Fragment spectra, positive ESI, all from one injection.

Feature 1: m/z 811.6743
[81.0691:5] = C6H9+
[120.0788:6]
[184.0751:100]
[185.0783:5]
[352.0990:4]
[368.1497:5]
[428.8529:5]
[525.4080:6]
[641.2606:4]
[644.0057:5]
[695.0162:6]
[701.0476:4]
[714.4999:5]
[741.8361:5]
[773.1196:5]
[808.5476:4]
[809.6372:4]
[811.6790:10]
ID: Tentatively the lipid SM 42:3;O2 (C47H91N2O6P, [M+H]+). A better scan would help confirm this. Observed at 4.6 min.

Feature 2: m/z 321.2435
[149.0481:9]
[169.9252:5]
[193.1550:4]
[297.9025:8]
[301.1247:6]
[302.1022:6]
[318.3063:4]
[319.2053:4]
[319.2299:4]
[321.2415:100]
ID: Composition C20H33O3+; not identified further. A better scan would help confirm this. Observed at 4.8 min.

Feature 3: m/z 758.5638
[125.0029:6]
[162.9076:6]
[179.0488:4]
[184.0757:100] = C12H10NO+
[186.0819:12]
[276.0453:4]
[332.2633:7]
[354.9577:5]
[374.0777:5]
[500.2791:6]
[522.3629:5]
[573.0986:4]
[640.3188:6]
[648.7858:6]
[720.5180:6]
[737.0471:5]
[755.3443:6]
[758.5593:15]
ID: Tentative composition C42H81NO8P+. Observed at 4.8 min.

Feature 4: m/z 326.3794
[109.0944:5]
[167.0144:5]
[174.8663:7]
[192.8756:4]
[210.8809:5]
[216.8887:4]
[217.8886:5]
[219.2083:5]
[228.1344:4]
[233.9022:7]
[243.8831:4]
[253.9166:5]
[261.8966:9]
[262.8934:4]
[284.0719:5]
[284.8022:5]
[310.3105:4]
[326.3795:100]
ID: Tentative composition C22H48N+. A better scan would help confirm this. Observed at 4.9 min.

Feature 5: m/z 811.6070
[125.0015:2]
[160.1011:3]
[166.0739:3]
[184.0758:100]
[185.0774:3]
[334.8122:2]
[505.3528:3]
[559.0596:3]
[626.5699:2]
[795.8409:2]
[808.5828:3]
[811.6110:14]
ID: Tentatively the lipid PC 38:4 (C46H84NO8P, [M+H]+). The selected precursor is its M+1 isotope peak. Observed at 4.9 min.

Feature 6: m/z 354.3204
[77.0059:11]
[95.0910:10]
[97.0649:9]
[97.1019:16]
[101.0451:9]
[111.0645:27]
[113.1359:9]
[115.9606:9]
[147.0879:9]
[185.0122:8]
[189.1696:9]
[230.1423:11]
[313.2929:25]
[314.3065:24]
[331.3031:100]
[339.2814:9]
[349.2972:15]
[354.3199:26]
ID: Low-mass fragments fit 97.1019 C7H13+. No confident formula. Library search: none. Observed at 4.9 min.

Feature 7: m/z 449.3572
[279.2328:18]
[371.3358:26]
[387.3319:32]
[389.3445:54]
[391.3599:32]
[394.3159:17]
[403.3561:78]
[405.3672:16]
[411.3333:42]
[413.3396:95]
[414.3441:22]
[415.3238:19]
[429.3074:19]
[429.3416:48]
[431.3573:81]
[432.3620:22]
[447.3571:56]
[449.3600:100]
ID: Tentative composition C28H49O4+. A better scan would help confirm this. Observed at 5.0 min.

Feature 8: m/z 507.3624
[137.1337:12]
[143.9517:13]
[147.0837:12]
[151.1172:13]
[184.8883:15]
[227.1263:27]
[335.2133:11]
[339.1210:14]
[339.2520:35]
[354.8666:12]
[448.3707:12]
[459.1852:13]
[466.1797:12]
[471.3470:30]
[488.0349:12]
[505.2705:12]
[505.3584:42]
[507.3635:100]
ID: Tentative composition C28H52NaO6+. A better scan would help confirm this. Much of the strong signal is not assigned to this ion. Observed at 5.0 min.

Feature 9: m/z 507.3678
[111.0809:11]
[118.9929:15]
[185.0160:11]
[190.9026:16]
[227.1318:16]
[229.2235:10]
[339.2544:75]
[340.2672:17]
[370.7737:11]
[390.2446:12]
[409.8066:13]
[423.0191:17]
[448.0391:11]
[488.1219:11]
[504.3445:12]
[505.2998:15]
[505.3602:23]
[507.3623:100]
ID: Tentative composition C28H52NaO6+. A better scan would help confirm this. Observed at 5.0 min.

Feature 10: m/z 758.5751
[174.9905:5]
[183.1058:7]
[184.0759:100] = C12H10NO+
[256.8068:7]
[274.0854:6]
[309.2281:5]
[312.8637:6]
[397.1271:6]
[452.9044:6]
[467.0214:6]
[484.1734:5]
[496.9218:6]
[538.9457:5]
[549.9392:4]
[552.3318:5]
[595.1600:4]
[720.4943:4]
[755.4567:6]
ID: Tentative composition C42H81NO8P+. Observed at 5.0 min.

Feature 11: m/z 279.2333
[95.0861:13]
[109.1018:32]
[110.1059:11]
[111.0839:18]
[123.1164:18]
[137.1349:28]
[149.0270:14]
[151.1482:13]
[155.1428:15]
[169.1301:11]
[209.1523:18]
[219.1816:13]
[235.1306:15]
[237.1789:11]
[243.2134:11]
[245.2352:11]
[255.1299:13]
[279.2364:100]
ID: Mass differences fit 2 H2O to 243.2134. Low-mass fragments fit 109.1018 C8H13+, 95.0861 C7H11+. No confident formula. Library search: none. Observed at 5.0 min.

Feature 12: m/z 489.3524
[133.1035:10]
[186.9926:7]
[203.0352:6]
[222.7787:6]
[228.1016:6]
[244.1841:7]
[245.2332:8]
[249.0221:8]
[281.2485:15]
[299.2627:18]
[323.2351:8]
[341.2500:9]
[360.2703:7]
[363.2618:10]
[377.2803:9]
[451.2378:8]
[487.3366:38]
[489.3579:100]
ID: Tentative composition C30H49O5+. A better scan would help confirm this. Observed at 5.1 min.

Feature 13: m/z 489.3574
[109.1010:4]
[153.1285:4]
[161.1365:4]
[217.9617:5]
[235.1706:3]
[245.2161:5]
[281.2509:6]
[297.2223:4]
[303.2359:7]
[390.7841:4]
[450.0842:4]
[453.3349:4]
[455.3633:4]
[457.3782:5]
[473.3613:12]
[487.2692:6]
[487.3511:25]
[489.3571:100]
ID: Tentative composition C30H49O5+. Observed at 5.1 min.

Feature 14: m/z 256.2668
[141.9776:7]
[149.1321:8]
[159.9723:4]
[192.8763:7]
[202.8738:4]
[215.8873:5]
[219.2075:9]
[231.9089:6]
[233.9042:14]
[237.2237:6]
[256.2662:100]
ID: Tentative composition C16H34NO+. A better scan would help confirm this. Observed at 5.1 min.

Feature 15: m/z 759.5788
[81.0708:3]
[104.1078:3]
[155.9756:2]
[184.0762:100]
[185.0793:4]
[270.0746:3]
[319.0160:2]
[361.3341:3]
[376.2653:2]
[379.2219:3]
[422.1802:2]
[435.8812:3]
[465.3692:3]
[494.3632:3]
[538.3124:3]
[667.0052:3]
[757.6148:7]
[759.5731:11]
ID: Tentatively the lipid PC 34:2 (C42H80NO8P, [M+H]+). The selected precursor is its M+1 isotope peak. Observed at 5.2 min.

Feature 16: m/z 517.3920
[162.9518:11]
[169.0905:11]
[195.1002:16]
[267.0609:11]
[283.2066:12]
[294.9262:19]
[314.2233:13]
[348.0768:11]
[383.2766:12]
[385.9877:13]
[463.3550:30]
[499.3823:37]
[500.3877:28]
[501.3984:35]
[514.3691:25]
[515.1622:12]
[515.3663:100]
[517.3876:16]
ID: Tentative composition C32H53O5+. A better scan would help confirm this. Observed at 5.2 min.

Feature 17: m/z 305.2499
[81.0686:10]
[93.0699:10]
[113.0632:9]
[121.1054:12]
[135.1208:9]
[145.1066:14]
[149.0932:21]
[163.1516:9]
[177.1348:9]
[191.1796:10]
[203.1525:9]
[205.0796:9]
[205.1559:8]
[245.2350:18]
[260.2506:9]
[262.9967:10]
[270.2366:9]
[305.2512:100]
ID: Tentative composition C20H33O2+. Observed at 5.2 min.

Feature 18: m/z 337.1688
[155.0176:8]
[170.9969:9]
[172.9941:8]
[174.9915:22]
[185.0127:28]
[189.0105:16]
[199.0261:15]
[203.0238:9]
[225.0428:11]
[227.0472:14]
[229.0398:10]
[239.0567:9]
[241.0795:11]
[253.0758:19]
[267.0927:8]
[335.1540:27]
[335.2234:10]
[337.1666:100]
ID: No confident formula. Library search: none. Observed at 5.2 min.

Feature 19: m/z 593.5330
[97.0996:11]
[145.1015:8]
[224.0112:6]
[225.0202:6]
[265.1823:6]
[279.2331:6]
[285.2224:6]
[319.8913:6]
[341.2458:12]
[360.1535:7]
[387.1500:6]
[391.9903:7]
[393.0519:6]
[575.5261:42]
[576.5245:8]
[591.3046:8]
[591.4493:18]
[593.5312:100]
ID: Mass differences fit H2O to 575.5261. Low-mass fragments fit 97.0996 C7H13+. No confident formula. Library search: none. Observed at 5.3 min.

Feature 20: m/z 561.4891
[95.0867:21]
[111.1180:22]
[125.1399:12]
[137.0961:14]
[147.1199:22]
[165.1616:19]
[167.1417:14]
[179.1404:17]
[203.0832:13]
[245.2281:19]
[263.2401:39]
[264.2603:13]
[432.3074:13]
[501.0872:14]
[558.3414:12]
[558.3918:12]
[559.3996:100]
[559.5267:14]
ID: Tentative composition C36H65O4+. Observed at 5.3 min.

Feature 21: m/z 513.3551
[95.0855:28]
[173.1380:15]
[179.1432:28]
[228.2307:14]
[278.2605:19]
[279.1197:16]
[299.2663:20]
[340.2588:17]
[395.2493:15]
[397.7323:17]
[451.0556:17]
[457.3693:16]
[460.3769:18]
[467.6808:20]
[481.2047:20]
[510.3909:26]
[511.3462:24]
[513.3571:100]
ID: Tentative composition C30H50NaO5+. A better scan would help confirm this. Much of the strong signal is not assigned to this ion. Observed at 5.3 min.

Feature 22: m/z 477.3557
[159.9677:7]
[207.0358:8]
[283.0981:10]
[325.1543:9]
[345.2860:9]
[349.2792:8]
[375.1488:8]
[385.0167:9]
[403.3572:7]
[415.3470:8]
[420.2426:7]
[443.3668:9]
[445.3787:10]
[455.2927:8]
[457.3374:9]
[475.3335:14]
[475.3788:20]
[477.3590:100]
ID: Tentative composition C29H49O5+. A better scan would help confirm this. Observed at 5.3 min.

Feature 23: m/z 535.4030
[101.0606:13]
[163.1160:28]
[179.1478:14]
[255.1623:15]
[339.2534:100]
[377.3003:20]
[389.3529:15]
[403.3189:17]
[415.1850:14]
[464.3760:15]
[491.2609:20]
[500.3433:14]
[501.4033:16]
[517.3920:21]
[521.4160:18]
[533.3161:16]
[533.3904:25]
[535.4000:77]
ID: Tentative composition C32H55O6+. A better scan would help confirm this. Much of the strong signal is not assigned to this ion. Observed at 5.3 min.

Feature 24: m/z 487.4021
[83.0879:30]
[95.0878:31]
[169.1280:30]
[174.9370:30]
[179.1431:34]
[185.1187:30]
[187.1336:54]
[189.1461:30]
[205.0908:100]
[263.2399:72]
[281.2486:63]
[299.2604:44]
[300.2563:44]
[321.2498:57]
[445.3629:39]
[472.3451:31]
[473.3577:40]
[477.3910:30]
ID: Composition C28H55O6+; not identified further. A better scan would help confirm this. Much of the strong signal is not assigned to this ion. Observed at 5.3 min.

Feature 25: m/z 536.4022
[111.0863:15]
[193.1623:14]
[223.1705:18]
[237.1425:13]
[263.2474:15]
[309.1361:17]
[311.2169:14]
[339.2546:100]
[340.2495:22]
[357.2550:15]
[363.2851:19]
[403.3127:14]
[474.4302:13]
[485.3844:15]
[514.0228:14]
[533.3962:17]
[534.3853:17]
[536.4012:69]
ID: No confident formula. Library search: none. Observed at 5.3 min.

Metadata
Sample origin: Homo sapiens
Mass spectrometer: maXis
Preparation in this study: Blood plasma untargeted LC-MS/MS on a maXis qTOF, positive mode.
This injection: material: blood plasma; method: LC-MS/MS positive mode maXis; time: 120 min after dosing; treatment: probe drugs (omeprazole, dextromethorphan, caffeine, midazolam); clinical group: before antibiotics
Study: INN - Drug Metabolism Blood
